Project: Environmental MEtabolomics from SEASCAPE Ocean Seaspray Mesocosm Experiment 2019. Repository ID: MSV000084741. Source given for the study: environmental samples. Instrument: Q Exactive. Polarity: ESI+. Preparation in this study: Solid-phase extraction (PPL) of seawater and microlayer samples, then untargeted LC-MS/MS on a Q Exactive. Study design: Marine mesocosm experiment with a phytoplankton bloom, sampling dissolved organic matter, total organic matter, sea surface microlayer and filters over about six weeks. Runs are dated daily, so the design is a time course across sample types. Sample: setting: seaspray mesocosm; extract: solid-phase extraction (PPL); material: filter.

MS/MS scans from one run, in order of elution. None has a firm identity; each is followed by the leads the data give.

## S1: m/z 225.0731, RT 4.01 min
225.0737	100	precursor
105.0331	16	C7H5O+
165.0548	8	C9H9O3+ (H5NaO2 lost)
151.0751	7	C9H11O2+ (H3NaO3 lost)
207.1010	7
179.0702	7
179.1060	6
147.0431	6	C9H7O2+ (H7NaO3 lost)
100.1119	6
137.0596	6	C8H9O2+ (CH5NaO3 lost)
123.0807	6	C8H11O+
165.0906	6
222.0516	4
107.8876	4
162.8974	4
205.9641	4
99.0438	4	C5H7O2+
60.0048	3
Interpretation: Tentative composition C9H14NaO5+. The call may need more than this one scan. Confidence 0.64.

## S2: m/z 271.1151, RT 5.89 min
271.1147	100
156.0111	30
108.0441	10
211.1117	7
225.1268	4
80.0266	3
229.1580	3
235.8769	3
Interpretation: Tentative composition C11H20NaO6+. This ion alone may not settle the call.

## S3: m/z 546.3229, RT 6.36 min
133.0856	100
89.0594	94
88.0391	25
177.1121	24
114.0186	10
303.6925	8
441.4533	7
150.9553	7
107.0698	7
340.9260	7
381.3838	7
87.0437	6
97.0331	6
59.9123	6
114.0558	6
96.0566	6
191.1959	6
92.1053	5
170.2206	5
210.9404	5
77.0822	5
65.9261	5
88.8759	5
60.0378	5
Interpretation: Small ions: 133.0856 C6H13O3+, 114.0186 C4H4NO3+, 107.0698 C4H11O3+, 89.0594 C4H9O2+, 88.0391 C3H6NO2+, 87.0437 C4H7O2+. Possible markers: 133.0856 (polyethylene glycol unit), 89.0594 (polyethylene glycol unit).

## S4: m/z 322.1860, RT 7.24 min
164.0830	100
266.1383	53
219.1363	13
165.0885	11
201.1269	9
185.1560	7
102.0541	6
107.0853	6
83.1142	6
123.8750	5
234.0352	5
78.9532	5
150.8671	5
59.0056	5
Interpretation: Small ions: 107.0853 C8H11+. Tentative formulas, best first: C14H28NO7+ 0.15.

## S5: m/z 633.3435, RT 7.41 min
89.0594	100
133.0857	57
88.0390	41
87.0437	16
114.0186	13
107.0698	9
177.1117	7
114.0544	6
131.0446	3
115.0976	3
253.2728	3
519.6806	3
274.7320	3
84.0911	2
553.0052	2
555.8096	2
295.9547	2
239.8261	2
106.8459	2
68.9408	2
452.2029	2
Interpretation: Small ions: 133.0857 C6H13O3+, 114.0544 C5H8NO2+, 114.0186 C4H4NO3+, 107.0698 C4H11O3+, 89.0594 C4H9O2+, 88.0390 C3H6NO2+, 87.0437 C4H7O2+. Possible markers: 133.0857 (polyethylene glycol unit), 89.0594 (polyethylene glycol unit). Tentative formulas, best first: C26H53N2O15+ 0.20.

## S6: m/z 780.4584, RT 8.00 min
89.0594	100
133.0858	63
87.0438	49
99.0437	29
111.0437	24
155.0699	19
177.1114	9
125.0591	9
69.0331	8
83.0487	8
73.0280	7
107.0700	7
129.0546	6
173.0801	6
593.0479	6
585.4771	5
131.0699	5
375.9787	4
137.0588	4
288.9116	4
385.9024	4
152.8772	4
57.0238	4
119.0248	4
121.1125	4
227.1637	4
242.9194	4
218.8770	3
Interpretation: Small ions: 155.0699 C8H11O3+, 133.0858 C6H13O3+, 131.0699 C6H11O3+, 129.0546 C6H9O3+, 125.0591 C7H9O2+, 111.0437 C6H7O2+, 107.0700 C4H11O3+, 99.0437 C5H7O2+, 89.0594 C4H9O2+, 87.0438 C4H7O2+, 83.0487 C5H7O+, 73.0280 C3H5O2+, 69.0331 C4H5O+. Possible markers: 133.0858 (polyethylene glycol unit), 89.0594 (polyethylene glycol unit).

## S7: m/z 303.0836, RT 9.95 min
303.0833	100	precursor
155.0675	65	C6H12NaO3+
189.0157	31	C8H6NaO4+
285.1823	15
145.1006	11	C11H13+
215.1418	8
115.9721	8
288.9591	7
93.0696	7	C7H9+
135.0797	7	C9H11O+
228.0987	7
214.8157	7
214.0639	7
186.0782	7
263.9163	6
146.8981	6
184.9523	6
66.8958	6
Interpretation: Tentative composition C14H16NaO6+. Confidence 0.88.
Structure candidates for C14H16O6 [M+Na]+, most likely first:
  CC1(C)OCC(COC(=O)c2ccccc2C(=O)O)O1 14%
  2-(5-carboxypentoxycarbonyl)benzoic acid, O=C(O)CCCCCOC(=O)c1ccccc1C(=O)O 10%
  not listed 76%

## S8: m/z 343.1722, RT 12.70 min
343.1726	100	precursor
297.1669	27	C14H26NaO5+ (CH2O2 lost)
239.1253	3	C11H20NaO4+
101.0594	1
233.0367	1
283.1508	1
249.0315	1
255.1205	1
Interpretation: Tentative composition C15H28NaO7+. Confidence 0.57.

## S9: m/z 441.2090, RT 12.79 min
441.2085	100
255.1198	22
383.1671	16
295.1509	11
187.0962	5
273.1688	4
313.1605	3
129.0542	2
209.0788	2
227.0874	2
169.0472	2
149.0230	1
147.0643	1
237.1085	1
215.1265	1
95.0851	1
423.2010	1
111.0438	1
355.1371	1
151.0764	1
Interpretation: Losses from the precursor: C6H10O4 to 295.1509. Small ions: 129.0542 C6H9O3+.

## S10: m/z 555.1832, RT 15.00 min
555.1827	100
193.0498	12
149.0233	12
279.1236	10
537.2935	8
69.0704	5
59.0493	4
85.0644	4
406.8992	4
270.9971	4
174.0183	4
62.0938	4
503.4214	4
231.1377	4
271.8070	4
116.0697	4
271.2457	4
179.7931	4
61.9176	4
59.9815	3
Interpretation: Tentative composition C27H32NaO11+. This scan alone may not settle the call.

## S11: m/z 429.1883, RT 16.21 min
303.0836	100	C14H16NaO6+
429.1895	87	precursor
155.0676	26	C6H12NaO3+
315.1198	25	C16H20NaO5+
167.1042	24	C8H16NaO2+
189.0159	18	C8H6NaO4+
387.2344	11
109.1009	7	C8H13+
171.0044	6
149.0227	3
385.0926	3
127.1116	3
121.1009	2
193.0480	2
Interpretation: Tentative composition C22H30NaO7+. Confidence 0.51.

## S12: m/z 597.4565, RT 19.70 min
59.0489	100	C3H7O+
117.0908	19	C6H13O2+
57.0696	14	C4H9+
173.1524	12	C10H21O2+
115.1111	11	C7H15O+
100.0755	5
537.1522	4
514.4445	4
81.0700	4
97.1006	3
91.9734	3
127.1196	3
208.8110	3
73.9739	3
412.4422	3
293.8201	3
63.9690	2
514.3723	2
Interpretation: Likely formula C31H64O10 ([M+H]+, ion C31H65O10+). Class: Organooxygen compounds. Confidence 0.80.
Structure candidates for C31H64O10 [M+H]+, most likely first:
  CCCCOC(C)COC(C)COC(C)COC(C)COC(C)COC(C)COC(C)COC(C)COC(C)CO 19%
  CCCCOCC(C)OCC(C)OCC(C)OCC(C)OCC(C)OCC(C)OCC(C)OCC(C)OCC(C)O 13%
  not listed 68%

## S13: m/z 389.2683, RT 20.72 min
149.0231	100	C8H5O3+
69.0697	10	C5H9+
71.0854	5	C5H11+
167.0334	5	C8H7O4+
147.1162	3
387.0688	2
109.0636	2
145.0536	2
155.1967	2
Interpretation: Likely formula C24H36O4 ([M+H]+, ion C24H37O4+). Confidence 0.86.
Structure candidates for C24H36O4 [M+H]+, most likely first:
  2-O-(2-cyclohexylethyl) 1-O-octyl benzene-1,2-dicarboxylate, CCCCCCCCOC(=O)c1ccccc1C(=O)OCCC1CCCCC1 13%
  CCCCC(CC)COC(=O)c1ccccc1C(=O)OCCC1CCCCC1 13%
  2-O-(2-ethylcyclohexyl) 1-O-octyl benzene-1,2-dicarboxylate, CCCCCCCCOC(=O)c1ccccc1C(=O)OC1CCCCC1CC 5%
  not listed 69%

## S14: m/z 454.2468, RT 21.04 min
127.1115	100	C8H15O+
109.1007	78	C8H13+
83.0848	8	C6H11+
178.8167	7
69.0692	5	C5H9+
83.0478	5
435.4320	5
233.8516	5
417.1961	5
408.9901	5
152.8177	4
Interpretation: Likely formula C20H36O8S ([M+NH4]+, ion C20H40NO8S+). This ion alone may not settle the call. Confidence 0.78.

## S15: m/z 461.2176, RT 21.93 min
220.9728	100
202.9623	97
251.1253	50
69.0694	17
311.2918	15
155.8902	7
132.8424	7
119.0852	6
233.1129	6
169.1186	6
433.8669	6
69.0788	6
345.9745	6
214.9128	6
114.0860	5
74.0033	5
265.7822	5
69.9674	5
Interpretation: Small ions: 119.0852 C9H11+, 69.0694 C5H9+.

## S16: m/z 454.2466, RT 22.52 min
127.1114	100	C8H15O+
109.1008	15	C8H13+
159.8107	6
59.9148	6
346.8765	5
192.9227	5
97.0766	5
98.0890	5
89.1020	4
Interpretation: Likely formula C20H36O8S ([M+NH4]+, ion C20H40NO8S+). This ion alone may not settle the call. Confidence 0.81.

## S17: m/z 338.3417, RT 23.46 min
338.3423	100	precursor
95.0854	96	C7H11+
111.1166	94	C8H15+
97.1011	92	C7H13+
83.0853	80	C6H11+
69.0698	72	C5H9+
135.1165	71	C10H15+
303.3043	64	C22H39+ (H2O + NH3 lost)
121.1011	60	C9H13+
123.1172	59	C9H15+
149.1327	47	C11H17+
263.2773	44
100.0756	34	C5H10NO+
142.1225	34	C8H16NO+
81.0699	32	C6H9+
96.0083	31
311.9933	31
116.0527	31
109.1010	31	C8H13+
287.6812	30
303.8553	30
204.7670	28
163.1476	28	C12H19+
262.9803	28
247.1460	28
53.9684	28
109.1161	26
Interpretation: Tentatively the lipid FA 22:1 amide (C22H43NO, [M+H]+). Confidence 0.57.
